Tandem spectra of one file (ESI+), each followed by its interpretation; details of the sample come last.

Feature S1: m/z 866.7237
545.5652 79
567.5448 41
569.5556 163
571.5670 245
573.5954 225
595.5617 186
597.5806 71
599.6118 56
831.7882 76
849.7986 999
Tentative composition C55H96NO6+. Much of the strong signal is not assigned to this ion. Eluted at 26.0 min.

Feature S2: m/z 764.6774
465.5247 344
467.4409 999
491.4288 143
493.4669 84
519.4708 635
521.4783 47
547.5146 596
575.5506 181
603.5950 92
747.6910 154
Tentative composition C47H90NO6+. Much of the strong signal is not assigned to this ion. Eluted at 26.0 min.

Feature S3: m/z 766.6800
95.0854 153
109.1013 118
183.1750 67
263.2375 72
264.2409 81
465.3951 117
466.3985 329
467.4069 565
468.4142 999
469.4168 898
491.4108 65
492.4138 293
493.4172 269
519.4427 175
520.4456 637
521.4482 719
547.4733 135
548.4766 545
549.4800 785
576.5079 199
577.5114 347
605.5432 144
Tentative composition C47H90NO6+. The selected precursor is its M+2 isotope peak. Eluted at 26.0 min.

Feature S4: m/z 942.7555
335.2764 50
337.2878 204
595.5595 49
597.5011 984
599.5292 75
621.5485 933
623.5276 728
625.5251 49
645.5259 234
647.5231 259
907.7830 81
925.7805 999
Ion formula C61H100NO6+; adduct and structure open. A better scan would help confirm this. Eluted at 26.1 min.

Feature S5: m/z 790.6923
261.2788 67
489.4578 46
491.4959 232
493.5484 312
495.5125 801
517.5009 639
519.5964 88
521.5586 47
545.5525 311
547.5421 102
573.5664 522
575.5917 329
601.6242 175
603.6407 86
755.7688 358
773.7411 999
Tentative composition C49H92NO6+. A better scan would help confirm this. Eluted at 26.2 min.

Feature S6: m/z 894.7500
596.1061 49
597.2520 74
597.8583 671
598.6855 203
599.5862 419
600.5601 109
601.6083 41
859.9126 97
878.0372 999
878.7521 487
Tentative composition C57H98NO6+. The selected precursor is its M+2 isotope peak. Eluted at 26.4 min.

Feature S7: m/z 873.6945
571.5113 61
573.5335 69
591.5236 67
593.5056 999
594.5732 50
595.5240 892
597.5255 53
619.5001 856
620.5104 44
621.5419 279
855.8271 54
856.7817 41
Likely formula C55H94O6 ([M+Na]+, ion C55H94NaO6+). Class: Glycerolipids. A better scan would help confirm this. Eluted at 26.4 min.
Peak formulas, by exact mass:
- 621.5419 C37H74NaO5+
- 571.5113 C38H67O3+

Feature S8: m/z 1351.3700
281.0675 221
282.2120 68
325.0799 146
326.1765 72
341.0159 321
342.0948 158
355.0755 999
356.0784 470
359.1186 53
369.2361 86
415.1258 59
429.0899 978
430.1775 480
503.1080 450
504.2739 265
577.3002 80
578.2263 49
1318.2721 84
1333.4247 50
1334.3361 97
Likely siloxane background ion. A better scan would help confirm this. Eluted at 26.4 min.

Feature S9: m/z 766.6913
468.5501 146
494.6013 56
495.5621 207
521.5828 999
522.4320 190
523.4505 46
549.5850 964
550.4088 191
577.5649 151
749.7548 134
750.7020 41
Tentative composition C47H92NO6+. A better scan would help confirm this. Eluted at 26.5 min.

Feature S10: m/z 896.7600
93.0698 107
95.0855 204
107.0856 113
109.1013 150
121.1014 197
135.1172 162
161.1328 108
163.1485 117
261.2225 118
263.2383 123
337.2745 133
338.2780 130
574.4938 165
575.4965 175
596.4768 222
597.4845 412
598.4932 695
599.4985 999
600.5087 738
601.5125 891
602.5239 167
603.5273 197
Tentative composition C57H100NO6+. The selected precursor is its M+2 isotope peak. Eluted at 26.6 min.

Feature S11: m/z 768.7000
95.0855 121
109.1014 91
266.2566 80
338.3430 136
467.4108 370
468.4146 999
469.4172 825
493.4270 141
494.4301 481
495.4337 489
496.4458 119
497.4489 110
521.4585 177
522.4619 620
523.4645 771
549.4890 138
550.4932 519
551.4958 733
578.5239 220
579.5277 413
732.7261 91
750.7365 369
Tentative composition C47H92NO6+. The selected precursor is its M+2 isotope peak. Eluted at 26.6 min.

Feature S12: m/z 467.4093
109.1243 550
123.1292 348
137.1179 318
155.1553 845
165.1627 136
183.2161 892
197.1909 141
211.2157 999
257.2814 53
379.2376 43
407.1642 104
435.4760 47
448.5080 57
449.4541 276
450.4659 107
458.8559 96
Tentative composition C29H55O4+. A better scan would help confirm this. Eluted at 26.6 min.

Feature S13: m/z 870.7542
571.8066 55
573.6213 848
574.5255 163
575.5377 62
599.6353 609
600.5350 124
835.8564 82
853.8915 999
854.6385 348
Ion formula C55H100NO6+; adduct and structure open. Class: Glycerolipids. A better scan would help confirm this. Eluted at 26.7 min.
Peak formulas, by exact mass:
- 600.5350 C39H70NO3+

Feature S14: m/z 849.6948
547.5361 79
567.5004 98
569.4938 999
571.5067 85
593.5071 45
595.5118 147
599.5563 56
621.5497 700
Tentative composition C53H94NaO6+. Eluted at 26.8 min.
Peak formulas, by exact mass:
- 595.5118 C40H67O3+
- 571.5067 C36H68NaO3+
- 567.5004 C35H67O5+

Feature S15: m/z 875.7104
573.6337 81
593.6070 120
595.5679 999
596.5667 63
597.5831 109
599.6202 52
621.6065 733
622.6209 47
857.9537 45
Tentative composition C55H96NaO6+. Eluted at 26.8 min.
Peak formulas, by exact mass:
- 597.5831 C38H77O4+
- 595.5679 C38H75O4+
- 573.6337 C41H81+

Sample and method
Acquired on: LTQ Velos ETD
Preparation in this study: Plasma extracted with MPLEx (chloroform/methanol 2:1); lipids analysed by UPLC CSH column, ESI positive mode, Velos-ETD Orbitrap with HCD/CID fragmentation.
Run type: pooled QC
Method: LC-MS/MS lipidomics, positive mode
Dataset: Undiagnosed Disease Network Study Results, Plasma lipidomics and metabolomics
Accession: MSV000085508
